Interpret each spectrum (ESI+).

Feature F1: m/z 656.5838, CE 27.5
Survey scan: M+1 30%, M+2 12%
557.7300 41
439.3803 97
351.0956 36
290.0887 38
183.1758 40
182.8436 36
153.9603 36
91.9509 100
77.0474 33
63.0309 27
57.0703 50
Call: Ion formula C39H78NO6+; adduct and structure open. Some main peaks are unassigned, so the spectrum may be mixed. Elutes at 16.7 min.

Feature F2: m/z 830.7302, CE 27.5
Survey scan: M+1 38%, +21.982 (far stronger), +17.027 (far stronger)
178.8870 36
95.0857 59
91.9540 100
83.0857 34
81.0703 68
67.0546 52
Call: Ion formula C53H97O6+; adduct and structure open. Class: Glycerolipids. What was isolated is the M+1 isotope of that ion. Elutes at 20.4 min.

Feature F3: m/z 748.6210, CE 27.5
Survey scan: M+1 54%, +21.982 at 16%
184.0740 100 C5H15NO4P+
91.9542 9
91.9489 8
Call: Probably PC O-34:0, C42H86NO7P, as [M+H]+. Elutes at 14.4 min.

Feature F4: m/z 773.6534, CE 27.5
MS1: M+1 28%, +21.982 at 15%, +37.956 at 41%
184.0740 100 C5H15NO4P+
91.9528 7
Call: Ion C44H90N2O6P+, likely [M+H]+ of C44H89N2O6P; structure open. Class: Sphingolipids. Elutes at 14.4 min.

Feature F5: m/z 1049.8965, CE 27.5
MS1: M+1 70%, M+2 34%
744.5881 8 C42H83NO7P+
470.0327 8
391.9400 9
184.0740 100 C5H15NO4P+
145.9761 7
123.9470 8
91.9550 17
91.9488 26
72.9451 7
Call: Tentative composition C63H122N2O7P+. Elutes at 20.1 min.

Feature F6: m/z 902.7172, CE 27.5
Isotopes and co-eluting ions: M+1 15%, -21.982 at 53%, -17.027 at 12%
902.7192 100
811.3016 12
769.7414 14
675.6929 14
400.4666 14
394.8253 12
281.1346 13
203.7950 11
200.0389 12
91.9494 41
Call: Tentative composition C56H97NNaO6+. Another ion of the same compound would help confirm this. Elutes at 19.4 min.

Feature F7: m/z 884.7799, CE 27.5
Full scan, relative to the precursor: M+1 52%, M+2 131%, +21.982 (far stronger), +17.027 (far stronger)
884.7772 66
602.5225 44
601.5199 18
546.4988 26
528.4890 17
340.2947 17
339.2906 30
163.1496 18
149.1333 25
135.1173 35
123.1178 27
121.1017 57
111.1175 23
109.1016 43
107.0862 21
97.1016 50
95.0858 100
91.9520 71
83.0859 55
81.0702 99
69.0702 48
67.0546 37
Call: Tentative composition C57H103O6+. Elutes at 20.8 min.

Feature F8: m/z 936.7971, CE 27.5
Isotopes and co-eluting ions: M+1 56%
878.7325 50 C57H98O6+•
601.5204 31 C39H69O4+
388.8536 12
339.8076 11
159.1185 10 C12H15+
135.1177 13 C10H15+
123.1168 16 C9H15+
121.1015 13 C9H13+
119.0858 12 C9H11+
109.1018 24 C8H13+
105.0706 16 C8H9+
95.0860 33 C7H11+
93.0702 18 C7H9+
91.9523 100
91.0552 12 C7H7+
83.0858 10 C6H11+
81.0701 40 C6H9+
80.9482 58
69.0700 12 C5H9+
67.0547 26 C5H7+
Call: Ion formula C60H106NO6+; adduct and structure open. Class: Glycerolipids. A better scan would help confirm this. Elutes at 20.4 min.

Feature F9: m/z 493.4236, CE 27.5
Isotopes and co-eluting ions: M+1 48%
493.4254 84 C31H57O4+ precursor
485.1365 42
230.1946 32
183.1757 41 C12H23O+
165.0285 32
149.1325 35 C11H17+
135.1178 43 C10H15+
123.1177 41 C9H15+
109.1019 90 C8H13+
97.1017 40 C7H13+
95.0862 98 C7H11+
91.9492 100
85.1016 40 C6H13+
83.0860 73 C6H11+
81.0705 84 C6H9+
71.0860 73 C5H11+
69.0704 66 C5H9+
67.0548 35 C5H7+
57.0705 82 C4H9+
51.9036 22
Call: Ion formula C31H57O4+; adduct and structure open. Elutes at 18.6 min.

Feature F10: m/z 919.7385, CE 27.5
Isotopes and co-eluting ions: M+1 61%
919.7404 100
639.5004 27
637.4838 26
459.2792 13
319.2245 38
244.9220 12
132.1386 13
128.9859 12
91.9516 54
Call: Ion formula C57H100NaO7+; adduct and structure open. Another ion of the same compound would help confirm this. Elutes at 18.3 min.

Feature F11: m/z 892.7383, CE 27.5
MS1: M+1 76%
807.9290 31
547.4741 50 C35H63O4+
437.2578 28 C27H35NO4+•
269.2283 29 C20H29+
203.1803 30 C15H23+
145.1016 33 C11H13+
123.1177 37 C9H15+
119.0863 64 C9H11+
109.1018 64 C8H13+
107.0865 31 C8H11+
105.0701 55 C8H9+
95.0859 100 C7H11+
93.0704 31 C7H9+
91.9552 54
91.9492 68
91.0546 29 C7H7+
83.0858 38 C6H11+
81.0703 80 C6H9+
79.0547 31 C6H7+
71.0859 43 C5H11+
69.0701 30 C5H9+
67.0546 77 C5H7+
Call: Tentative composition C57H98NO6+. Class: Glycerolipids. Elutes at 19.4 min.

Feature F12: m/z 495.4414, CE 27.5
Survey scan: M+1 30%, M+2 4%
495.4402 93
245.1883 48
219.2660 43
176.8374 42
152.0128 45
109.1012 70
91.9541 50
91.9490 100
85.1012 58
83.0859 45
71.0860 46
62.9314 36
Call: Tentative composition C31H59O4+. A better scan would help confirm this. Elutes at 16.6 min.

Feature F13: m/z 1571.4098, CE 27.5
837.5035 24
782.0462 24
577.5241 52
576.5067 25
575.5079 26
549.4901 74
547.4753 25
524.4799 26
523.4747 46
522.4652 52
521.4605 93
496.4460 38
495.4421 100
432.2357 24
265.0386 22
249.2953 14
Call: Ion formula C98H188NO12+; adduct and structure open. Another ion of the same compound would help confirm this. Some main peaks are unassigned, so the spectrum may be mixed. Elutes at 20.3 min.

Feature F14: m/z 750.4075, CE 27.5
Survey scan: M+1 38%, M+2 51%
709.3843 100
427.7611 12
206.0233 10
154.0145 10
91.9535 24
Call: Ranked ion formulas (unconfirmed): C32H64NO18+ (score 0.62, explains 66%). Top candidate: [M+NH4]+ of C32H60O18. Assuming C32H64NO18+: fragments: 709.3843 C30H61O18+, 154.0145 C6H4NO4+. Elutes at 15.7 min.

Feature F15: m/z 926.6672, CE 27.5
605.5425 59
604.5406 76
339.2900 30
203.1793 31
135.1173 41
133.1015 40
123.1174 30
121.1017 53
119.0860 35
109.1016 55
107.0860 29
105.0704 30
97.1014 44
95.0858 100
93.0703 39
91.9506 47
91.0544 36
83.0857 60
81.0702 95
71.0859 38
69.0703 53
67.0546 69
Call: Unknown. The spectrum may be mixed. Elutes at 20.7 min.

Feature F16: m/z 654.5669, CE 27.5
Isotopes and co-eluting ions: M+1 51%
465.3921 45 C29H53O4+ (C10H23NO2 lost)
437.3634 100 C27H49O4+
123.1180 39 C9H15+
118.0433 37
109.1019 42 C8H13+
95.0857 44 C7H11+
91.9534 98
71.0856 33 C5H11+
57.0704 55 C4H9+
Call: Tentative composition C39H76NO6+. Elutes at 15.0 min.
Chance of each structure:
  CCCCCCCCCCCCCCCC(=O)OCC(COC(=O)CCCCCCCCCCCCCCC)OC(=O)CCCN as [M+H]+: 30%
  CCCCCCCCC1OC1CCCCCCCC(=O)OCC(C)OC(=O)CCCCCCCC1OC1CCCCCCCC as [M+NH4]+: 12%
  not listed: 58%

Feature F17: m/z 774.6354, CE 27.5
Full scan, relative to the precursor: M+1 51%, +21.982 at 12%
184.0739 100 C5H15NO4P+
Call: [M+H]+ of PC O-36:1, C44H88NO7P. A better scan would help confirm this. Elutes at 14.6 min.

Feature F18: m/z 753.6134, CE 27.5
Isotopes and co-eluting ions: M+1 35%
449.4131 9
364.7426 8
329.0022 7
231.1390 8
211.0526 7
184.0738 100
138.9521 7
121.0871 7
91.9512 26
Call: Ranked ion formulas (unconfirmed): C45H86O6P+ (score 0.40, explains 69%). Elutes at 14.3 min.

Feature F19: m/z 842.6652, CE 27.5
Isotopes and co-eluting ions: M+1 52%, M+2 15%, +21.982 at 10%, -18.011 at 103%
549.7260 5
184.0739 100 C5H15NO4P+
91.9558 5
91.9506 19
Call: Ion C48H93NO8P+, likely [M+H]+ of C48H92NO8P; structure open. Class: Glycerophospholipids. Elutes at 15.3 min.

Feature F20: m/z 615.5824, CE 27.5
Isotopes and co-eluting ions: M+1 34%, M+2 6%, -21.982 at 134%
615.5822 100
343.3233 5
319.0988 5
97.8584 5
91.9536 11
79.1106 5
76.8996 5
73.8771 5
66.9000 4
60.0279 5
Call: Ion formula C38H76N2NaO2+; adduct and structure open. Another ion of the same compound would help confirm this. Elutes at 15.8 min.

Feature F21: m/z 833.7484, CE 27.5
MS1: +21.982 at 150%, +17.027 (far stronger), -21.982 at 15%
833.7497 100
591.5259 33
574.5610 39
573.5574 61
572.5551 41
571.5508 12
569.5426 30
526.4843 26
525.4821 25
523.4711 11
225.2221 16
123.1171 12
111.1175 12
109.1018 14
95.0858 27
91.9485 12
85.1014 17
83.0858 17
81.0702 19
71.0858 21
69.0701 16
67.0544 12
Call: Unknown. Elutes at 20.7 min.

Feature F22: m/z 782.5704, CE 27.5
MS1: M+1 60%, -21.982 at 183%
458.9338 5
330.1989 7
184.0739 100 C5H15NO4P+
174.9444 7 C4O6P+
146.9832 5
94.0413 5
91.9525 21
Call: Ion C44H81NO8P+, likely [M+H]+ of C44H80NO8P; structure open. Class: Glycerophospholipids. Elutes at 14.7 min.

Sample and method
Instrument: Thermo Q Exactive Orbitrap
Run type: pooled QC
Run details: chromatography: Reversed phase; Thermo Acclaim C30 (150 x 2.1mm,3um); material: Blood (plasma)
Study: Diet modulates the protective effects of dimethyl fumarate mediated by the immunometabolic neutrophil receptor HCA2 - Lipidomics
